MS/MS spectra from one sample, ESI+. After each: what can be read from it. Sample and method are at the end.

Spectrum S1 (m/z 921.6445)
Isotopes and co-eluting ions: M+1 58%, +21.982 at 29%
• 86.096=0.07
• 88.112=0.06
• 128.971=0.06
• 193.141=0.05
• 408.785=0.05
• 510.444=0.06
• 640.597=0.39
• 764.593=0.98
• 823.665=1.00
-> Neutral losses: H3PO4 to 823.665. Small ions: 88.112 C5H14N+, 86.096 C5H12N+. It comes off at 10.8 min. CE 22.5.

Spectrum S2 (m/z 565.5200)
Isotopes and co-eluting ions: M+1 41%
• 59.004=0.04
• 65.920=0.04
• 71.086=0.08 C5H11+
• 83.085=0.06 C6H11+
• 97.102=0.06 C7H13+
• 123.116=0.06 C9H15+
• 565.520=1.00 C36H69O4+ (precursor)
-> Ion formula probably C36H69O4+. It comes off at 10.8 min. CE 22.5.
Candidates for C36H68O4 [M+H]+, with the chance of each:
- hexadecyl (Z,12R)-12-acetyloxyoctadec-9-enoate, CCCCCCCCCCCCCCCCOC(=O)CCCCCCCC=CCC(CCCCCC)OC(C)=O, p=16%
- ethyl (E)-18-hexadecanoyloxyoctadec-9-enoate, CCCCCCCCCCCCCCCC(=O)OCCCCCCCCC=CCCCCCCCC(=O)OCC, p=6%
- not listed, p=78%

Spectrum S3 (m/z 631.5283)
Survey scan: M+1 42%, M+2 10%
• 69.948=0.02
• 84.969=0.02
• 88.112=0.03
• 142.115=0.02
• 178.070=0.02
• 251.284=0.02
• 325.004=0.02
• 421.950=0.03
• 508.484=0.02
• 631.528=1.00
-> Ion formula C38H72NaO5+; adduct and structure open. This ion alone may not settle the call. It comes off at 10.8 min. CE 22.5.

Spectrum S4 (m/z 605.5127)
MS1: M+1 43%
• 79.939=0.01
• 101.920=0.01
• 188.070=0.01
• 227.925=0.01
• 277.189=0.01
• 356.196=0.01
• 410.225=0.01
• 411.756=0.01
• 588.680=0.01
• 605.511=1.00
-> Ion formula C36H70NaO5+; adduct and structure open. This ion alone may not settle the call. It comes off at 10.9 min. CE 22.5.

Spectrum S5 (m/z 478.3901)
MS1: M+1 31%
• 88.112=1.00 C5H14N+
• 102.128=0.03
-> Ion formula C29H52NO4+; adduct and structure open. It comes off at 10.9 min. CE 22.5.

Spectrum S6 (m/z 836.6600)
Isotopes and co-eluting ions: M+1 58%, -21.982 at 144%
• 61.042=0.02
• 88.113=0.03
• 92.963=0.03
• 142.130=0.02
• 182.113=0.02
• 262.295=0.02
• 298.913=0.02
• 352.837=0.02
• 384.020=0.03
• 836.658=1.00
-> Ion formula C47H91NNaO9+; adduct and structure open. This ion alone may not settle the call. It comes off at 10.9 min. CE 22.5.

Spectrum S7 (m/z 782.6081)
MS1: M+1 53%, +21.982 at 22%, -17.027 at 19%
• 87.997=0.06
• 88.112=0.08 C5H14N+
• 95.085=0.10 C7H11+
• 132.087=0.05
• 205.196=0.07 C15H25+
• 236.868=0.06
• 271.242=0.22 C20H31+
• 363.289=1.00 C23H39O3+
• 385.977=0.06
• 400.920=0.06
• 412.774=0.06
• 420.323=0.33 C22H47NO4P+
• 520.635=0.07
• 546.199=0.06
-> Ion formula probably C45H85NO7P+. A better scan would help confirm this. It comes off at 10.9 min. CE 22.5.

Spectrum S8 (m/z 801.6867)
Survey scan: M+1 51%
• 184.073=1.00 C5H15NO4P+
-> Likely the lipid SM 41:1;O2 (C46H93N2O6P, [M+H]+). It comes off at 10.9 min. CE 22.5.

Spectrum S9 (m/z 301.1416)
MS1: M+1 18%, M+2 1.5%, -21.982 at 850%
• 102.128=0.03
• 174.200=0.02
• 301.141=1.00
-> Ion formula C16H22NaO4+; adduct and structure open. This ion alone may not settle the call. It comes off at 10.9 min. CE 22.5.

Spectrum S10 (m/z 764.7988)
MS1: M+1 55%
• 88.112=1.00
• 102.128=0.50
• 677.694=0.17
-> Small ions: 102.128 C6H16N+, 88.112 C5H14N+. It comes off at 10.9 min. CE 22.5.

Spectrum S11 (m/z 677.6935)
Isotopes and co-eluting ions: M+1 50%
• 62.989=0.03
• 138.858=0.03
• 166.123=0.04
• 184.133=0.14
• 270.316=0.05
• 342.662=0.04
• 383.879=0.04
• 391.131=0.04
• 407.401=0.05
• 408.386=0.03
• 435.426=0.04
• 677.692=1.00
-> Formula candidates: C44H89N2O2+ 0.42. Small ions: 166.123 C10H16NO+. It comes off at 10.9 min. CE 22.5.

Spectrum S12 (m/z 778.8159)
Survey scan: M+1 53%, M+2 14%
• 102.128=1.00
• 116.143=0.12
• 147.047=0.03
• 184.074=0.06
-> Small ions: 116.143 C7H18N+, 102.128 C6H16N+. It comes off at 10.9 min. CE 22.5.

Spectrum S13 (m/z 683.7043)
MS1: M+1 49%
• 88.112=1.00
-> Formula candidates: C43H91N2O3+ 0.73. If right, neutral C43H90N2O3, [M+H]+. Small ions: 88.112 C5H14N+. It comes off at 10.9 min. CE 22.5.

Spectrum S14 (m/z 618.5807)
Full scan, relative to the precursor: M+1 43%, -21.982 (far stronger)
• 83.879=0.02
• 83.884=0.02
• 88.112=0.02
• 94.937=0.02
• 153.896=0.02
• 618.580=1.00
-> Ion formula C38H77NNaO3+; adduct and structure open. This ion alone may not settle the call. It comes off at 10.9 min. CE 22.5.

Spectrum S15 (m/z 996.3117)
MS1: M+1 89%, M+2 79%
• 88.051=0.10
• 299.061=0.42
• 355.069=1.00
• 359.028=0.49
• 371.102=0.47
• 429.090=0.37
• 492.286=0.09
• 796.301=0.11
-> Likely siloxane background ion. It comes off at 10.9 min. CE 22.5.

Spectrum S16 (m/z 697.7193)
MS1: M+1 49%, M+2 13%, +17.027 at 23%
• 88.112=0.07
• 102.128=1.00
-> Formula candidates: C44H93N2O3+ 0.84. If right, neutral C44H92N2O3, [M+H]+. Assuming C44H93N2O3+: assigned ions: 102.128 C6H16N+, 88.112 C5H14N+. It comes off at 11.0 min. CE 22.5.

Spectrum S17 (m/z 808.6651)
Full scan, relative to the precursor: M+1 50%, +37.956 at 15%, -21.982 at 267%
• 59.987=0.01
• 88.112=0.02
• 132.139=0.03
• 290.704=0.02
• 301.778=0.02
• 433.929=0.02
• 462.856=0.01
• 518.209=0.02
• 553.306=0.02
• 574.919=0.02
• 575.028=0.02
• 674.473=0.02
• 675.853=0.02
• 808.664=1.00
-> Ion formula C46H91NNaO8+; adduct and structure open. This ion alone may not settle the call. It comes off at 11.0 min. CE 22.5.

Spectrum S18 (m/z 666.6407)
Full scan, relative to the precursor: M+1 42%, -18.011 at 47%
• 60.045=0.25 C2H6NO+
• 60.912=0.05
• 88.112=0.09 C5H14N+
• 98.965=0.05
• 102.128=0.09 C6H16N+
• 146.979=0.04
• 264.268=0.30 C18H34N+
• 282.281=0.24 C18H36NO+
• 300.289=0.36 C18H38NO2+
• 318.300=0.08 C18H40NO3+
• 399.311=0.05
• 409.130=0.05
• 551.499=0.07
• 558.074=0.06
• 604.597=0.06
• 630.626=0.05
• 648.630=1.00 C42H82NO3+ (H2O lost)
• 666.642=0.25 C42H84NO4+ (precursor)
-> A weak lead: Cer 42:1;O3, C42H83NO4, [M+H]+. It comes off at 11.0 min. CE 22.5.

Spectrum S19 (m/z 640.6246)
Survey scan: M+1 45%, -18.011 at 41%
• 60.045=0.25 C2H6NO+
• 88.112=0.05 C5H14N+
• 264.268=0.11 C18H34N+
• 282.279=0.28 C18H36NO+
• 300.289=0.23 C18H38NO2+
• 318.301=0.11 C18H40NO3+
• 339.291=0.03
• 341.305=0.05 C21H41O3+
• 604.607=0.10 C40H78NO2+ (2 H2O lost)
• 605.550=0.06
• 622.613=1.00 C40H80NO3+ (H2O lost)
• 640.621=0.17 C40H82NO4+ (precursor)
-> Likely the lipid Cer 40:0;O3 (C40H81NO4, [M+H]+). It comes off at 11.0 min. CE 22.5.

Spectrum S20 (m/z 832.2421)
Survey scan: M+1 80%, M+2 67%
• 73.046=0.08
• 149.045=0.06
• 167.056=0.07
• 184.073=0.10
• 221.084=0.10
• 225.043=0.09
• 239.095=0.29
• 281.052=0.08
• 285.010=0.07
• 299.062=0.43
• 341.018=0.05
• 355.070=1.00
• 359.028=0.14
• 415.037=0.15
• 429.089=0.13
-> Likely siloxane background ion. It comes off at 11.0 min. CE 22.5.

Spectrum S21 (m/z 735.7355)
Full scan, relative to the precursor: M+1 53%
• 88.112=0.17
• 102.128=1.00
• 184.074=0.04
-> Formula candidates: C47H95N2O3+ 0.28. Small ions: 102.128 C6H16N+, 88.112 C5H14N+. It comes off at 11.0 min. CE 22.5.

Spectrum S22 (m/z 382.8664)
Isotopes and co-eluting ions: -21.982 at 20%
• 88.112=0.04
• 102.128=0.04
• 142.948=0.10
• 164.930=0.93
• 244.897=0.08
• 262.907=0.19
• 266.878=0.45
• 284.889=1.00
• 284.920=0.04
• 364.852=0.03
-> Likely inorganic or metal-containing ion. It comes off at 11.0 min. CE 22.5.

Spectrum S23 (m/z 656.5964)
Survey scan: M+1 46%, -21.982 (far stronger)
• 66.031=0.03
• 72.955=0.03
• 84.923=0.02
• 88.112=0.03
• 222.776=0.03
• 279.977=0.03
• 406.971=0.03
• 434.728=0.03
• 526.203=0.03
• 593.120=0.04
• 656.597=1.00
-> Ion formula C41H79NNaO3+; adduct and structure open. This ion alone may not settle the call. It comes off at 11.0 min. CE 22.5.

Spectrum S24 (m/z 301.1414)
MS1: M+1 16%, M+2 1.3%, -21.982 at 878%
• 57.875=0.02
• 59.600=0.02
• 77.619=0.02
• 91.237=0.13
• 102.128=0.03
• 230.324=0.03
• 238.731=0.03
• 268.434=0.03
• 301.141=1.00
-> Ion formula C16H22NaO4+; adduct and structure open. This ion alone may not settle the call. It comes off at 11.0 min. CE 22.5.

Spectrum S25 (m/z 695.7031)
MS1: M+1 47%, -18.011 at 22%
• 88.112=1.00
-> Formula candidates: C44H91N2O3+ 0.84. If right, neutral C44H90N2O3, [M+H]+. Small ions: 88.112 C5H14N+. It comes off at 11.1 min. CE 22.5.

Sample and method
Organism: Homo sapiens
Mass spectrometer: Thermo Q Exactive Orbitrap
This injection: strain: HepG2; time: 24 h; method: Reversed phase; Acquity CSH C18 (100 x 2.1mm, 1.7um); treatment: desaturase inhibitor; material: HepG2 cells; variable: SDC_i
Dataset: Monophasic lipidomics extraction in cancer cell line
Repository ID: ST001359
